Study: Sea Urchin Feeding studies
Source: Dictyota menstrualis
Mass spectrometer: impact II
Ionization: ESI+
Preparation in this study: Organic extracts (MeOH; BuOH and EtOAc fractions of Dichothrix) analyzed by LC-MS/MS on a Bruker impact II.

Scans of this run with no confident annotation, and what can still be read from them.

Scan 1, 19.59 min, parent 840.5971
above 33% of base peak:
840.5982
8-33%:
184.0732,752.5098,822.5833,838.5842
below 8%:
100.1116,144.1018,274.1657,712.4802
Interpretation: Precursor loses H2O to 822.5833. Fragments with one fitting formula: 144.1018 C7H14NO2+, 100.1116 C6H14N+.

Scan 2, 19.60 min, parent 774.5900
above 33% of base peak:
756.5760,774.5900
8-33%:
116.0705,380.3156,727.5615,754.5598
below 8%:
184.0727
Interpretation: Ion formula probably C46H80NO8+.
Fragment ions: 116.0705: C5H10NO2+ | 380.3156: C23H42NO3+ | 756.5760: C46H78NO7+ loss of H2O | 774.5900: precursor

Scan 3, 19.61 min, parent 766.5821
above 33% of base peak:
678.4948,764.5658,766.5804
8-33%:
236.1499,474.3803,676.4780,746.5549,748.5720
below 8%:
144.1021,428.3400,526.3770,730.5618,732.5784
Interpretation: Precursor loses H2O to 748.5720. Fragments with one fitting formula: 144.1021 C7H14NO2+.

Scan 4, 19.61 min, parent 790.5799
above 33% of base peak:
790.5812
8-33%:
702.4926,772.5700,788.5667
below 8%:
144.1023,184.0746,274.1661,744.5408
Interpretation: Precursor loses H2O to 772.5700. Fragments with one fitting formula: 144.1023 C7H14NO2+.

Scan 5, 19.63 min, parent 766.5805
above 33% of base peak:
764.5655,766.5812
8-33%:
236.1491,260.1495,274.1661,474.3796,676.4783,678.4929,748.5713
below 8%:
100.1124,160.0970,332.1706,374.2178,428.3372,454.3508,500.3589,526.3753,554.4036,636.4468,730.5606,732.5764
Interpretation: Precursor loses H2O to 748.5713. Fragments with one fitting formula: 160.0970 C7H14NO3+, 100.1124 C6H14N+.

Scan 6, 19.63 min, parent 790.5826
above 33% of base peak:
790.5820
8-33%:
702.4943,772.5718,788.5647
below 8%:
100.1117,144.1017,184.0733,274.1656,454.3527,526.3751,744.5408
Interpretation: Precursor loses H2O to 772.5718, C2H6O to 744.5408. Fragments with one fitting formula: 144.1017 C7H14NO2+, 100.1117 C6H14N+.

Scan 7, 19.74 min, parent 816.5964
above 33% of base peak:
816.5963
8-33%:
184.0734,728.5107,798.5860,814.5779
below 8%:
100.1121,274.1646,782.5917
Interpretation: Precursor loses H2O to 798.5860. Fragments with one fitting formula: 100.1121 C6H14N+.

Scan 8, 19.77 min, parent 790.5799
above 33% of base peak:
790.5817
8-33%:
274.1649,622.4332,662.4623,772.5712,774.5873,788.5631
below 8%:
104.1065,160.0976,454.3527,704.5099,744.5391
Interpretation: Precursor loses H2O to 772.5712, C2H6O to 744.5391. Fragments with one fitting formula: 104.1065 C5H14NO+.

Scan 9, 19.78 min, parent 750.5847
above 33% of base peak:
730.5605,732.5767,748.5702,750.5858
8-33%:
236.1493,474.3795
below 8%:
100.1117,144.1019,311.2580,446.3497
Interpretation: Tentative formulas, best first: C44H80NO8+ 0.73; C42H81NNaO8+ 0.26. The first would be C44H79NO8 as [M+H]+. Under C44H80NO8+: assigned ions: 732.5767 C44H78NO7+, 474.3795 C26H52NO6+, 311.2580 C19H35O3+, 236.1493 C10H22NO5+, 144.1019 C7H14NO2+, 100.1117 C6H14N+.

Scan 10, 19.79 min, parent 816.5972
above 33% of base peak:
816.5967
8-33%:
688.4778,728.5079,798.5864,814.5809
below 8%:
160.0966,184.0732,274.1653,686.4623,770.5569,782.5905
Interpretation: Precursor loses H2O to 798.5864, C2H6O to 770.5569. Fragments with one fitting formula: 160.0966 C7H14NO3+.

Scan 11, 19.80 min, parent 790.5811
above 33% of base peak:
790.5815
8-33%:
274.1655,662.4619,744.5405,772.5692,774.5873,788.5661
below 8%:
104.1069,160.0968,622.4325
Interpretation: Precursor loses H2O to 772.5692, C2H6O to 744.5405. Fragments with one fitting formula: 160.0968 C7H14NO3+, 104.1069 C5H14NO+.

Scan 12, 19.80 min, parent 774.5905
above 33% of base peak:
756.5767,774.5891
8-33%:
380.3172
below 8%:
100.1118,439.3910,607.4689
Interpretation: Precursor loses H2O to 756.5767. Fragments with one fitting formula: 100.1118 C6H14N+.

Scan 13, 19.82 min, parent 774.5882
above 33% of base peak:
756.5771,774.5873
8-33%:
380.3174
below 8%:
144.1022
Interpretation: Ion formula probably C46H80NO8+. (p = 0.68).
Fragment ions: 144.1022: C7H14NO2+ | 756.5771: C46H78NO7+ loss of H2O | 774.5873: precursor

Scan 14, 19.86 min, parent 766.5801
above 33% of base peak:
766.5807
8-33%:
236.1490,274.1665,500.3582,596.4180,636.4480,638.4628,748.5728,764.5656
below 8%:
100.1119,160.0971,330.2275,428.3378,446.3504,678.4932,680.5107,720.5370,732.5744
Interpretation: Precursor loses C2H6O to 720.5370. Fragments with one fitting formula: 160.0971 C7H14NO3+, 100.1119 C6H14N+.

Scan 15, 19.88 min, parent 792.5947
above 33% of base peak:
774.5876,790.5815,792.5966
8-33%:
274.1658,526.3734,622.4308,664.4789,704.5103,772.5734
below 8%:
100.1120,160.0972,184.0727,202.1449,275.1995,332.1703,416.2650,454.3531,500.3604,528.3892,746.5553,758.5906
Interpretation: Fragments with one fitting formula: 160.0972 C7H14NO3+, 100.1120 C6H14N+.

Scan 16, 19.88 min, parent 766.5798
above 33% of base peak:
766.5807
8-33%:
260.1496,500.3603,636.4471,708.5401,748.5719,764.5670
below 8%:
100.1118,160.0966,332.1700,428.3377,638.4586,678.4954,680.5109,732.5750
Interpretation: Fragments with one fitting formula: 160.0966 C7H14NO3+, 100.1118 C6H14N+.

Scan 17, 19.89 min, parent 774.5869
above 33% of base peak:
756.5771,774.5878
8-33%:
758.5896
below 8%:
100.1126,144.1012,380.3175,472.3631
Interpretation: Precursor loses H2O to 756.5771. Fragments with one fitting formula: 100.1126 C6H14N+.

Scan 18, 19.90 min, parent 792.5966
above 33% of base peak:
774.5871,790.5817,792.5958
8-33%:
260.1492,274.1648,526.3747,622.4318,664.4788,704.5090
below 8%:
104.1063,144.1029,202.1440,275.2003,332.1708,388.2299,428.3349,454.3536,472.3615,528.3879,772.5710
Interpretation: Precursor loses H2O to 774.5871. Fragments with one fitting formula: 104.1063 C5H14NO+.

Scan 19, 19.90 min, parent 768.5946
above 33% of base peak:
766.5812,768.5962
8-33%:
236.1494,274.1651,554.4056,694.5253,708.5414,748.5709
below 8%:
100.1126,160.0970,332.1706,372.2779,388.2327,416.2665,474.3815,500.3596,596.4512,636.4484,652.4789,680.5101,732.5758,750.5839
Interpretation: Precursor loses H2O to 750.5839. Fragments with one fitting formula: 160.0970 C7H14NO3+.
